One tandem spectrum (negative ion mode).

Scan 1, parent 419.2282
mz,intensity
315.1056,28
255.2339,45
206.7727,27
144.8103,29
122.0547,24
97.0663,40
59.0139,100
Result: Ion formula probably C20H35O9-. Estimated probability 0.73. The spectrum may be mixed. Retention time: 4.4 min. Energy setting: 30.

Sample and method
Species: Caenorhabditis elegans
MS platform: Thermo Orbitrap ID-X Tribrid
Sample: time: day 1 adult; method: negative mode lipidomics, C18; genotype: osm-8(dr170) ptr-23(dr180) double mutant; material: whole worms (day 1 adults); medium: NGM plates with OP50, 51 mM NaCl; sample source: C.Elegans tissue
Dataset: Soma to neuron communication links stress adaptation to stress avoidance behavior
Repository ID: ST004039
